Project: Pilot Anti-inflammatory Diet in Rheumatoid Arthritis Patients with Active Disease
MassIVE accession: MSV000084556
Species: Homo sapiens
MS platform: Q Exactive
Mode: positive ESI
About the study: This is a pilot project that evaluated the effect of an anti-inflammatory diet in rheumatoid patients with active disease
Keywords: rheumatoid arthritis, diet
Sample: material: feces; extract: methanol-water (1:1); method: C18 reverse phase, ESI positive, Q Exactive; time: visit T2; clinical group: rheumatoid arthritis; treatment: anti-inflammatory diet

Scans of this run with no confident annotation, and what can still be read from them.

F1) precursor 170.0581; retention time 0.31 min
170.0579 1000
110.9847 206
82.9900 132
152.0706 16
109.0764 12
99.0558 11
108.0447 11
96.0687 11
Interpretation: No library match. Tentative formulas, best first: C4H13NO4P+, score 0.10. Mass differences fit C3H9N to 110.9847. Small ions: 108.0447 C6H6NO+, 99.0558 C4H7N2O+.

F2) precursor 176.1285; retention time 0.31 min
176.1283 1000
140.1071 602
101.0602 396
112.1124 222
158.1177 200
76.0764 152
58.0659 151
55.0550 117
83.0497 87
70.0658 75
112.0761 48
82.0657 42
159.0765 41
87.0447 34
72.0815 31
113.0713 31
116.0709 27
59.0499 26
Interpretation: [M+H]+ of C8H17NO3; best candidate, uncertain: 5-(2-hydroxypropylamino)pentanoic acid, CC(O)CNCCCCC(=O)O. Confidence 0.65.
Assigned peaks: 55.0550 C4H7+; 58.0659 C3H8N+; 59.0499 C3H7O+; 70.0658 C4H8N+; 72.0815 C4H10N+; 76.0764 C3H10NO+; 82.0657 C5H8N+ loss of C3H10O3; 83.0497 C5H7O+ loss of C3H11NO2; 87.0447 C4H7O2+ loss of C4H11NO; 101.0602 C5H9O2+ loss of C3H9NO; 112.0761 C6H10NO+ loss of C2H8O2; 112.1124 C7H14N+ loss of CH2O2 + H2O; 116.0709 C5H10NO2+ loss of C3H8O; 140.1071 C8H14NO+ loss of 2 H2O; 158.1177 C8H16NO2+ loss of H2O; 176.1283 precursor
Possible structures for C8H17NO3 [M+H]+ (probability): 5-(2-hydroxypropylamino)pentanoic acid, CC(O)CNCCCCC(=O)O: 0.65; other: 0.35

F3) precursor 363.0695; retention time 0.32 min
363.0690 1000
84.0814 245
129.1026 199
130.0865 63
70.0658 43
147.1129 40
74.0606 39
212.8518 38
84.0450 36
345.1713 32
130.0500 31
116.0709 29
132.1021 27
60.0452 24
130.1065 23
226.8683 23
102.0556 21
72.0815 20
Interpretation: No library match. Tentative formulas, best first: C11H16N4O8P+, score 0.22. Small ions: 147.1129 C6H15N2O2+, 132.1021 C6H14NO2+, 130.0865 C6H12NO2+, 130.0500 C5H8NO3+, 129.1026 C6H13N2O+, 116.0709 C5H10NO2+, 102.0556 C4H8NO2+, 84.0814 C5H10N+, 84.0450 C4H6NO+, 74.0606 C3H8NO+, 72.0815 C4H10N+, 70.0658 C4H8N+.

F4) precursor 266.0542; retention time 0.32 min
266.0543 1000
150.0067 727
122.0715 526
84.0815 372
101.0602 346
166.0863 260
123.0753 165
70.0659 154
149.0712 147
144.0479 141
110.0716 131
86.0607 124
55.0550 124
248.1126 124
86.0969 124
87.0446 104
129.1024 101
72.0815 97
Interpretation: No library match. No confident formula. Small ions: 129.1024 C6H13N2O+, 122.0715 C6H8N3+, 110.0716 C5H8N3+, 101.0602 C5H9O2+, 87.0446 C4H7O2+, 86.0969 C5H12N+, 86.0607 C4H8NO+, 84.0815 C5H10N+, 72.0815 C4H10N+, 70.0659 C4H8N+, 55.0550 C4H7+.

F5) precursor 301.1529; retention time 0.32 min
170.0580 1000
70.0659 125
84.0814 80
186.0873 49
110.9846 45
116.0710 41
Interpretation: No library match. No confident formula. Small ions: 84.0814 C5H10N+, 70.0659 C4H8N+.

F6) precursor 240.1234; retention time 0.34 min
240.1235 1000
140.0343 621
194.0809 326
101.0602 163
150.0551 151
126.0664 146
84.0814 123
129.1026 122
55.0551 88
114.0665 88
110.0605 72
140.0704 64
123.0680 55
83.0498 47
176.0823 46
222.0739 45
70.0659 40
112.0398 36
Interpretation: Tentative composition C12H18NO4+. A better scan would help confirm this. Confidence 0.79.
Assigned peaks: 55.0551 C4H7+; 70.0659 C4H8N+; 83.0498 C5H7O+; 84.0814 C5H10N+; 101.0602 C5H9O2+; 110.0605 C6H8NO+; 112.0398 C5H6NO2+; 140.0343 C6H6NO3+; 140.0704 C7H10NO2+; 150.0551 C8H8NO2+ loss of C4H10O2; 194.0809 C10H12NO3+ loss of C2H6O; 240.1235 precursor

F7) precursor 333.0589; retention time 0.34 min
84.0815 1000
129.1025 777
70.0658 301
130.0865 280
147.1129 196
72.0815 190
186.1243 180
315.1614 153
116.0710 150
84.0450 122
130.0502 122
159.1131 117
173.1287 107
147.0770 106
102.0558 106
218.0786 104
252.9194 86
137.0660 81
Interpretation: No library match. No confident formula. Small ions: 147.1129 C6H15N2O2+, 147.0770 C5H11N2O3+, 130.0865 C6H12NO2+, 130.0502 C5H8NO3+, 129.1025 C6H13N2O+, 116.0710 C5H10NO2+, 102.0558 C4H8NO2+, 84.0815 C5H10N+, 84.0450 C4H6NO+, 72.0815 C4H10N+, 70.0658 C4H8N+.

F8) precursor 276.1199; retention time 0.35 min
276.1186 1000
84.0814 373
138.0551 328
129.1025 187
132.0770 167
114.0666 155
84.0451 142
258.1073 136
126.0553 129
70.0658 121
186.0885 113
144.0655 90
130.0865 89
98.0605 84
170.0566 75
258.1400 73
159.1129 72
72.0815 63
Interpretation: Tentative composition C10H18N3O6+. A better scan would help confirm this. Confidence 0.79.
Assigned peaks: 70.0658 C4H8N+; 72.0815 C4H10N+; 84.0451 C4H6NO+; 84.0814 C5H10N+; 98.0605 C5H8NO+; 114.0666 C4H8N3O+; 126.0553 C6H8NO2+; 129.1025 C6H13N2O+; 130.0865 C6H12NO2+; 132.0770 C4H10N3O2+; 138.0551 C7H8NO2+; 144.0655 C6H10NO3+; 159.1129 C7H15N2O2+; 170.0566 C6H8N3O3+; 186.0885 C7H12N3O3+ loss of C3H6O3; 276.1186 precursor

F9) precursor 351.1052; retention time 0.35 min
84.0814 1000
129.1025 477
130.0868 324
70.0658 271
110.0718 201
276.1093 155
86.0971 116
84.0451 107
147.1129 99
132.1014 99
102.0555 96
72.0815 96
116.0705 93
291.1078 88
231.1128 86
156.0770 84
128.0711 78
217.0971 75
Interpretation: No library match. No confident formula. Small ions: 156.0770 C6H10N3O2+, 147.1129 C6H15N2O2+, 130.0868 C6H12NO2+, 129.1025 C6H13N2O+, 128.0711 C6H10NO2+, 116.0705 C5H10NO2+, 110.0718 C5H8N3+, 102.0555 C4H8NO2+, 86.0971 C5H12N+, 84.0814 C5H10N+, 84.0451 C4H6NO+, 72.0815 C4H10N+, 70.0658 C4H8N+.

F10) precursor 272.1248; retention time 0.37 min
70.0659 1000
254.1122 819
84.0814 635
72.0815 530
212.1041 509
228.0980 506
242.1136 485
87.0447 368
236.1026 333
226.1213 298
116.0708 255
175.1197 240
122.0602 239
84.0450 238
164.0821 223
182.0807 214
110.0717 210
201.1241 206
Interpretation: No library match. No confident formula. Mass differences fit C2H4O2 to 212.1041, C6H10O5 to 110.0717. Small ions: 122.0602 C7H8NO+, 116.0708 C5H10NO2+, 110.0717 C5H8N3+, 87.0447 C4H7O2+, 84.0814 C5H10N+, 84.0450 C4H6NO+, 72.0815 C4H10N+, 70.0659 C4H8N+.

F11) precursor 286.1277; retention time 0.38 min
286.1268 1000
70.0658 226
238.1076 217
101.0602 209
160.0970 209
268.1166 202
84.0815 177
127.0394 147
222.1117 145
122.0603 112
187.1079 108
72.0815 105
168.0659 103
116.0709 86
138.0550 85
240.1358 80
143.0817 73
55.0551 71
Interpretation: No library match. Tentative formulas, best first: C13H20NO6+, score 0.84. The first would be C13H19NO6 as [M+H]+. Under C13H20NO6+: main product ions: 238.1076 C12H16NO4+, 168.0659 C8H10NO3+, 160.0970 C7H14NO3+, 138.0550 C7H8NO2+, 127.0394 C6H7O3+, 122.0603 C7H8NO+, 116.0709 C5H10NO2+, 101.0602 C5H9O2+, 84.0815 C5H10N+, 72.0815 C4H10N+, 70.0658 C4H8N+, 55.0551 C4H7+. Mass differences fit CH2O2 + H2O to 222.1117.

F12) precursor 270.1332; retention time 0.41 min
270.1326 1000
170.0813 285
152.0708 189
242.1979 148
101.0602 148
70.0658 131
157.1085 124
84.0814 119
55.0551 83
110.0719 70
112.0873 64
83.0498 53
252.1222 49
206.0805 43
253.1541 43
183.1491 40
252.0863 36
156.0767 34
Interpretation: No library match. No confident formula. Mass differences fit H2O to 252.1222. Small ions: 170.0813 C8H12NO3+, 152.0708 C8H10NO2+, 112.0873 C5H10N3+, 101.0602 C5H9O2+, 84.0814 C5H10N+, 83.0498 C5H7O+, 70.0658 C4H8N+.

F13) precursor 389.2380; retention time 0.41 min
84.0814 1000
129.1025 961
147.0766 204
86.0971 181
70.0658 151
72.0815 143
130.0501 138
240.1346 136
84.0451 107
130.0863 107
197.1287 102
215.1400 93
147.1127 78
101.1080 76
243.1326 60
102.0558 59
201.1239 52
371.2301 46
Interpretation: [M+H]+ of C17H32N4O6; a weak lead is glutamylleucyllysine, CC(C)CC(NC(=O)C(N)CCC(=O)O)C(=O)NC(CCCCN)C(=O)O or something close to it. Class: Polypeptides. Confidence 0.52.
Assigned peaks: 70.0658 C4H8N+; 72.0815 C4H10N+; 84.0451 C4H6NO+; 84.0814 C5H10N+; 86.0971 C5H12N+; 101.1080 C5H13N2+; 102.0558 C4H8NO2+; 129.1025 C6H13N2O+; 130.0501 C5H8NO3+; 130.0863 C6H12NO2+; 147.0766 C5H11N2O3+; 147.1127 C6H15N2O2+; 197.1287 C10H17N2O2+; 201.1239 C9H17N2O3+; 215.1400 C10H19N2O3+; 240.1346 C11H18N3O3+; 371.2301 C17H31N4O5+ loss of H2O
Possible structures for C17H32N4O6 [M+H]+ (probability): glutamylleucyllysine, CC(C)CC(NC(=O)C(N)CCC(=O)O)C(=O)NC(CCCCN)C(=O)O: 0.21; leucylglutamyllysine, CC(C)CC(N)C(=O)NC(CCC(=O)O)C(=O)NC(CCCCN)C(=O)O: 0.09; glutamylisoleucyllysine, CCC(C)C(NC(=O)C(N)CCC(=O)O)C(=O)NC(CCCCN)C(=O)O: 0.06; IEK, CCC(C)C(N)C(=O)NC(CCC(=O)O)C(=O)NC(CCCCN)C(=O)O: 0.04; other: 0.60

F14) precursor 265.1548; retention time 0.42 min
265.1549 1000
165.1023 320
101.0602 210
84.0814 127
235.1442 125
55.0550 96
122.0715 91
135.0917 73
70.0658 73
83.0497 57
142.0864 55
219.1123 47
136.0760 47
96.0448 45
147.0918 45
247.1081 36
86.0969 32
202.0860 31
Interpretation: Tentative composition C14H21N2O3+. A better scan would help confirm this. Confidence 0.80.
Assigned peaks: 55.0550 C4H7+; 70.0658 C4H8N+; 83.0497 C5H7O+; 84.0814 C5H10N+; 86.0969 C5H12N+; 96.0448 C5H6NO+; 101.0602 C5H9O2+; 135.0917 C8H11N2+; 136.0760 C8H10NO+; 142.0864 C7H12NO2+; 147.0918 C9H11N2+; 165.1023 C9H13N2O+; 202.0860 C12H12NO2+ loss of C2H9NO; 235.1442 C13H19N2O2+ loss of CH2O; 265.1549 precursor

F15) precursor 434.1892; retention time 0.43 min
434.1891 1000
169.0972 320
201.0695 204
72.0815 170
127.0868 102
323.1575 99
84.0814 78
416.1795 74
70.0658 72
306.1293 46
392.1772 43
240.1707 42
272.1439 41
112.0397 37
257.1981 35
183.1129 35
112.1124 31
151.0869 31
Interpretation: Likely formula C17H31N5O4S2 ([M+H]+, ion C17H32N5O4S2+). Class: Carboxylic acids and derivatives. Confidence 0.87.
Assigned peaks: 70.0658 C4H8N+; 72.0815 C4H10N+; 84.0814 C5H10N+; 112.0397 C5H6NO2+; 112.1124 C7H14N+; 127.0868 C6H11N2O+; 151.0869 C8H11N2O+; 169.0972 C8H13N2O2+; 183.1129 C9H15N2O2+; 240.1707 C12H22N3O2+; 257.1981 C12H25N4O2+; 272.1439 C12H22N3O2S+; 323.1575 C12H27N4O2S2+; 416.1795 C17H30N5O3S2+ loss of H2O; 434.1891 precursor

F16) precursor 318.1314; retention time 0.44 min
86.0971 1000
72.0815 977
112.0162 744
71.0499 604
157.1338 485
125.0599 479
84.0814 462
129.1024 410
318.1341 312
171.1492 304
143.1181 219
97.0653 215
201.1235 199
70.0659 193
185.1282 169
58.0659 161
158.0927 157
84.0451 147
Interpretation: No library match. No confident formula. Small ions: 158.0927 C6H12N3O2+, 157.1338 C8H17N2O+, 143.1181 C7H15N2O+, 129.1024 C6H13N2O+, 125.0599 C7H9O2+, 97.0653 C6H9O+, 86.0971 C5H12N+, 84.0814 C5H10N+, 84.0451 C4H6NO+, 72.0815 C4H10N+, 71.0499 C4H7O+, 70.0659 C4H8N+, 58.0659 C3H8N+.

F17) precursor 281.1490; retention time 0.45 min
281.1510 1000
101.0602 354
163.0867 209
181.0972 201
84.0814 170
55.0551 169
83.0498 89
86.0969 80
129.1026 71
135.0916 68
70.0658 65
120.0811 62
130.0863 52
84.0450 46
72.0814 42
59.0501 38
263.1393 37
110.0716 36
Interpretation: Tentative composition C14H21N2O4+. Another ion of the same compound would help confirm this. Confidence 0.69.
Assigned peaks: 55.0551 C4H7+; 59.0501 C3H7O+; 70.0658 C4H8N+; 72.0814 C4H10N+; 83.0498 C5H7O+; 84.0450 C4H6NO+; 84.0814 C5H10N+; 86.0969 C5H12N+; 101.0602 C5H9O2+; 120.0811 C8H10N+; 129.1026 C6H13N2O+; 130.0863 C6H12NO2+; 135.0916 C8H11N2+; 163.0867 C9H11N2O+; 181.0972 C9H13N2O2+; 263.1393 C14H19N2O3+ loss of H2O; 281.1510 precursor

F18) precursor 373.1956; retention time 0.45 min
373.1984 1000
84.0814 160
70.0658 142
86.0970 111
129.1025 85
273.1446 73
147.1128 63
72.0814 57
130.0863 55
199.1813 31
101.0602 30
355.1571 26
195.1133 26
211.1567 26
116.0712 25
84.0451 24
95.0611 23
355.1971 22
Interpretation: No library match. Tentative formulas, best first: C17H29N2O7+, score 0.10. Small ions: 147.1128 C6H15N2O2+, 130.0863 C6H12NO2+, 129.1025 C6H13N2O+, 116.0712 C5H10NO2+, 101.0602 C5H9O2+, 95.0611 C5H7N2+, 86.0970 C5H12N+, 84.0814 C5H10N+, 84.0451 C4H6NO+, 72.0814 C4H10N+, 70.0658 C4H8N+.

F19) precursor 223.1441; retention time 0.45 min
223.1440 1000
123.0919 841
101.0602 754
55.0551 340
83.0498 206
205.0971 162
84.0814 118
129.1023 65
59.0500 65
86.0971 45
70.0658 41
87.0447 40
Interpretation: Tentative composition C12H19N2O2+. Confidence 0.64.
Assigned peaks: 55.0551 C4H7+; 59.0500 C3H7O+; 70.0658 C4H8N+; 83.0498 C5H7O+; 84.0814 C5H10N+; 86.0971 C5H12N+; 87.0447 C4H7O2+; 101.0602 C5H9O2+; 123.0919 C7H11N2+; 129.1023 C6H13N2O+ loss of C6H6O; 223.1440 precursor

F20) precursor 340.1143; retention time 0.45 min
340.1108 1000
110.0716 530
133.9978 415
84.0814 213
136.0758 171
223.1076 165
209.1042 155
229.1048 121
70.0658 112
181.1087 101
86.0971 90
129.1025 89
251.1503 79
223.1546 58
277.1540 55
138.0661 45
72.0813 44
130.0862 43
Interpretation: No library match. No confident formula. Small ions: 138.0661 C6H8N3O+, 136.0758 C8H10NO+, 129.1025 C6H13N2O+, 110.0716 C5H8N3+, 86.0971 C5H12N+, 84.0814 C5H10N+, 72.0813 C4H10N+, 70.0658 C4H8N+.

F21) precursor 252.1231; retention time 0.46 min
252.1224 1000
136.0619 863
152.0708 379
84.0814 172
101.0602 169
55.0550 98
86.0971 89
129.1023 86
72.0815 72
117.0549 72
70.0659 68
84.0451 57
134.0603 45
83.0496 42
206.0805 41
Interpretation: Tentative composition C13H18NO4+.

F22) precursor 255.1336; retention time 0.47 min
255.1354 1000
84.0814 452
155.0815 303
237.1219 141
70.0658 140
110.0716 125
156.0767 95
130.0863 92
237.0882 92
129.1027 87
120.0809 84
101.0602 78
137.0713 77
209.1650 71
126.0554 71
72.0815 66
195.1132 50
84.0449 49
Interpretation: Tentative composition C12H19N2O4+. Confidence 0.87.
Assigned peaks: 70.0658 C4H8N+; 72.0815 C4H10N+; 84.0449 C4H6NO+; 84.0814 C5H10N+; 101.0602 C5H9O2+; 120.0809 C8H10N+; 126.0554 C6H8NO2+; 129.1027 C6H13N2O+; 130.0863 C6H12NO2+; 137.0713 C7H9N2O+; 155.0815 C7H11N2O2+; 195.1132 C10H15N2O2+ loss of C2H4O2; 255.1354 precursor

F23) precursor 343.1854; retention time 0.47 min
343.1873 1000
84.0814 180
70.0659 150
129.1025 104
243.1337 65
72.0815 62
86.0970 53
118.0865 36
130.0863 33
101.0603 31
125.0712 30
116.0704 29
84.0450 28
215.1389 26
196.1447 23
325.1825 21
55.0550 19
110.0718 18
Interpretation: Tentative composition C16H27N2O6+. A better scan would help confirm this. Confidence 0.69.
Assigned peaks: 55.0550 C4H7+; 70.0659 C4H8N+; 72.0815 C4H10N+; 84.0450 C4H6NO+; 84.0814 C5H10N+; 86.0970 C5H12N+; 101.0603 C5H9O2+; 116.0704 C5H10NO2+; 118.0865 C5H12NO2+; 125.0712 C6H9N2O+; 129.1025 C6H13N2O+; 130.0863 C6H12NO2+; 215.1389 C10H19N2O3+; 243.1337 C11H19N2O4+; 343.1873 precursor

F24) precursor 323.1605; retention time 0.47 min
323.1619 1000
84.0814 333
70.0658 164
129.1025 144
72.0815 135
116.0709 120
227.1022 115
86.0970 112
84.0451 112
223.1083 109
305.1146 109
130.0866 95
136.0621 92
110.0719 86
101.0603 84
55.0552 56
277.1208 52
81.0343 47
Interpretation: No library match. Tentative formulas, best first: C16H23N2O5+, score 0.12. Small ions: 136.0621 C5H6N5+, 130.0866 C6H12NO2+, 129.1025 C6H13N2O+, 116.0709 C5H10NO2+, 101.0603 C5H9O2+, 86.0970 C5H12N+, 84.0814 C5H10N+, 84.0451 C4H6NO+, 81.0343 C5H5O+, 72.0815 C4H10N+, 70.0658 C4H8N+.

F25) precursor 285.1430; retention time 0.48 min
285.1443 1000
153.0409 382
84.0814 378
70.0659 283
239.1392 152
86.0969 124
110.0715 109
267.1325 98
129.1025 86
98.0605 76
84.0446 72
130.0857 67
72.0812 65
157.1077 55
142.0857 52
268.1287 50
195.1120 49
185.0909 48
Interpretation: Tentative composition C13H21N2O5+. A better scan would help confirm this. Confidence 0.62.
Assigned peaks: 70.0659 C4H8N+; 72.0812 C4H10N+; 84.0446 C4H6NO+; 84.0814 C5H10N+; 86.0969 C5H12N+; 98.0605 C5H8NO+; 129.1025 C6H13N2O+; 130.0857 C6H12NO2+; 142.0857 C7H12NO2+; 239.1392 C12H19N2O3+ loss of CH2O2; 285.1443 precursor
